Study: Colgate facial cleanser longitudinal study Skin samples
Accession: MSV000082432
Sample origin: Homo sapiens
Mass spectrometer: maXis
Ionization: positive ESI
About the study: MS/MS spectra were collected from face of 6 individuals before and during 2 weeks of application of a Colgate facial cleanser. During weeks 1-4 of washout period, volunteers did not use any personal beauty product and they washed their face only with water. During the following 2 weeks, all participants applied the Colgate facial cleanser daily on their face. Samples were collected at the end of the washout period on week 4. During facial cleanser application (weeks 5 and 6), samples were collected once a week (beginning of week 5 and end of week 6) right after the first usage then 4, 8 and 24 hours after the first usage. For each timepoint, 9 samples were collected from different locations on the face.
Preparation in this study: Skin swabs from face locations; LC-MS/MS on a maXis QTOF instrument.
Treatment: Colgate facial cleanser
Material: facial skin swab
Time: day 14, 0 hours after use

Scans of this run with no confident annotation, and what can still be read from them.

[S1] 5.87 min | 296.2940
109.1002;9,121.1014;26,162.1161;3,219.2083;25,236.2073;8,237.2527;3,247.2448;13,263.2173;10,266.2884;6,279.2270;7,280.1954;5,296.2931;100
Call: Ion formula probably C19H38NO+.

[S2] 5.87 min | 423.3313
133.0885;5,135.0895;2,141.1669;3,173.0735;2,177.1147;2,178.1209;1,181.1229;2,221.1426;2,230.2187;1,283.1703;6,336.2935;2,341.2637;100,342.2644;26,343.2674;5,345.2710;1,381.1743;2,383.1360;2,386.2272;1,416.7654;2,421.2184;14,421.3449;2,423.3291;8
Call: Ion formula probably C22H47O7+. A better scan would help confirm this. Much of the strong signal is not assigned to this ion.

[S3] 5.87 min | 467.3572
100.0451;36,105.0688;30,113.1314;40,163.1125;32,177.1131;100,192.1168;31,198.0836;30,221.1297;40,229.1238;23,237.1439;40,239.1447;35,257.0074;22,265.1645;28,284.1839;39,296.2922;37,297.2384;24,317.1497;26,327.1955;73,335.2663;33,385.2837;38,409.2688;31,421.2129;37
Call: Low-mass fragments fit 163.1125 C11H15O+, 113.1314 C8H17+. No confident formula. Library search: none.

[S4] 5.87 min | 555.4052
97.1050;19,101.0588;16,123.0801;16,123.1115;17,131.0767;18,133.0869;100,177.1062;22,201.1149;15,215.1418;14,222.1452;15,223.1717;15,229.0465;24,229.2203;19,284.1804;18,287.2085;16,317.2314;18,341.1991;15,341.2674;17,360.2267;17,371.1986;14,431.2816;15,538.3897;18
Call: Ion formula probably C28H59O10+. A better scan would help confirm this. Much of the strong signal is not assigned to this ion.

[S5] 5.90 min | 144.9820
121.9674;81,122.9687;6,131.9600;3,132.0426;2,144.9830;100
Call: Likely inorganic or metal-containing ion. Estimated probability 0.80.

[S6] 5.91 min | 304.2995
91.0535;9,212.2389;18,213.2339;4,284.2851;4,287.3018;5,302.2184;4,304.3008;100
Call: Composition C21H38N+; not identified further. A better scan would help confirm this.

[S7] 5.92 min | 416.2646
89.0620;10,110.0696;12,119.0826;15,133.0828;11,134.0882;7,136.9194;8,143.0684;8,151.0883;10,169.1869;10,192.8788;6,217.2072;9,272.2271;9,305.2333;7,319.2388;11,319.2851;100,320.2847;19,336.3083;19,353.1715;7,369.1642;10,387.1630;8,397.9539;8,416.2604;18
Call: Tentatively 2-[2-(2-dodecoxyethoxy)ethoxy]ethyl hydrogen sulfate, CCCCCCCCCCCCOCCOCCOCCOS(=O)(=O)O or a related isomer (C18H38O7S, [M+NH4]+). A better scan would help confirm this. Estimated probability 0.56.
Peak assignments: m/z 319.2851 C18H39O4+; m/z 305.2333 C16H33O5+
Candidates for C18H38O7S [M+NH4]+, with the chance of each: 2-[2-(2-dodecoxyethoxy)ethoxy]ethyl hydrogen sulfate, CCCCCCCCCCCCOCCOCCOCCOS(=O)(=O)O 0.56; not listed 0.44

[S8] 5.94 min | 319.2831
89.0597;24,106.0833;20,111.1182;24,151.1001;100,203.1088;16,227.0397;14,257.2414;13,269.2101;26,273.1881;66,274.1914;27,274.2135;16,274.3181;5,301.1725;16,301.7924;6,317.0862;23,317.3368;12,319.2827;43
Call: Composition C18H39O4+; not identified further. A better scan would help confirm this. Much of the strong signal is not assigned to this ion.

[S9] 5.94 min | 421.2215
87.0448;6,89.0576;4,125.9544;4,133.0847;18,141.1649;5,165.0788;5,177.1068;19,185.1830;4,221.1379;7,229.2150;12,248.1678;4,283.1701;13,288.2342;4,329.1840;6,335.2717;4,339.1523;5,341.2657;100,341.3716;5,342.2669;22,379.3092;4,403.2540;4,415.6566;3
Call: Ion formula probably C18H38NaO7S+. Class: Organic sulfuric acids and derivatives. Estimated probability 0.58.
Peak assignments: m/z 341.2657 C18H38NaO4+; m/z 229.2150 C14H29O2+; m/z 221.1379 C10H21O5+; m/z 141.1649 C10H21+; m/z 133.0847 C6H13O3+; m/z 87.0448 C4H7O2+
Candidates for C18H38O7S [M+Na]+, with the chance of each: 2-[2-(2-dodecoxyethoxy)ethoxy]ethyl hydrogen sulfate, CCCCCCCCCCCCOCCOCCOCCOS(=O)(=O)O 0.38; not listed 0.62

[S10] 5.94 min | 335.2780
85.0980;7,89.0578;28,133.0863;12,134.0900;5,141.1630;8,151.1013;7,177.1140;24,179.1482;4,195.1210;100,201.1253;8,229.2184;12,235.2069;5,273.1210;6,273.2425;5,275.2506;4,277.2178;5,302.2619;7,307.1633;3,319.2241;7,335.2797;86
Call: Ion C18H39O5+, likely [M+H]+ of C18H38O5; structure open. Class: Organooxygen compounds. A better scan would help confirm this. Estimated probability 0.86.
Peak assignments: m/z 335.2797 precursor; m/z 273.2425 C16H33O3+; m/z 235.2069 C16H27O+; m/z 195.1210 C8H19O5+; m/z 141.1630 C10H21+
Candidates for C18H38O5 [M+H]+, with the chance of each: 2-[2-[2-(2-decoxyethoxy)ethoxy]ethoxy]ethanol, CCCCCCCCCCOCCOCCOCCOCCO 0.37; 2-[2-[2-[2-(2-methylnonoxy)ethoxy]ethoxy]ethoxy]ethanol, CCCCCCCC(C)COCCOCCOCCOCCO 0.04; 2-[2-[2-[2-(3-methylnonoxy)ethoxy]ethoxy]ethoxy]ethanol, CCCCCCC(C)CCOCCOCCOCCOCCO 0.03; not listed 0.56

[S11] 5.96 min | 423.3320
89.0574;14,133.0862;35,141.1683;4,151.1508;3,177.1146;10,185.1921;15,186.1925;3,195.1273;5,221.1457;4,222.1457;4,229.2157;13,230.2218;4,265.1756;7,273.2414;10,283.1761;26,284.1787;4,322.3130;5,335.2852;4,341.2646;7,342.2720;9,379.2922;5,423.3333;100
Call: Ion formula probably C22H47O7+. A better scan would help confirm this.

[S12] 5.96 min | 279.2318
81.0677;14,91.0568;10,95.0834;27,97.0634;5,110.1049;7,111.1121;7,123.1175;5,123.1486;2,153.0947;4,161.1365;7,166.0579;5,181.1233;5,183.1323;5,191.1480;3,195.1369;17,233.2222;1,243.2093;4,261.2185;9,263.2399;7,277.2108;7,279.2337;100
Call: Ion C18H31O2+, likely [M+H]+ of C18H30O2; structure open.

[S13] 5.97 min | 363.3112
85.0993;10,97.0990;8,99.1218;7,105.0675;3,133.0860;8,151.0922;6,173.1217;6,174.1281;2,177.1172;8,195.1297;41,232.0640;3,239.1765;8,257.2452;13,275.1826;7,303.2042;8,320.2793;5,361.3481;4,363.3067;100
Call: Ion formula probably C20H43O5+.

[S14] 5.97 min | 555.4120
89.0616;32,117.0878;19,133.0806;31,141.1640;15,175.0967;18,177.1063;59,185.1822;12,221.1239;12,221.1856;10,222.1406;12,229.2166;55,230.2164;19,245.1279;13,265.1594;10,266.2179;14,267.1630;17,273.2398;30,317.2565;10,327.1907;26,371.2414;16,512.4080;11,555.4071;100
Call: Composition C28H59O10+; not identified further. A better scan would help confirm this. Much of the strong signal is not assigned to this ion.

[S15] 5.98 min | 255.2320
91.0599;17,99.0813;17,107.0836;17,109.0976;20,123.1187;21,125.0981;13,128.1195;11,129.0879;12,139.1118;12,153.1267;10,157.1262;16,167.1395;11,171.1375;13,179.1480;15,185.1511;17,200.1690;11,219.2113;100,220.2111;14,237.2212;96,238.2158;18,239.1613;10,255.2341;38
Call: Ion C16H31O2+, likely [M+H]+ of C16H30O2; structure open. Class: Lactones. Estimated probability 0.88.
Peak assignments: m/z 255.2341 precursor; m/z 237.2212 C16H29O+; m/z 219.2113 C16H27+; m/z 171.1375 C10H19O2+; m/z 153.1267 C10H17O+; m/z 139.1118 C9H15O+; m/z 99.0813 C6H11O+
Candidates for C16H30O2 [M+H]+, with the chance of each: 5-Dodecyldihydro-2(3H)-furanone, CCCCCCCCCCCCC1CCC(=O)O1 0.18; not listed 0.82
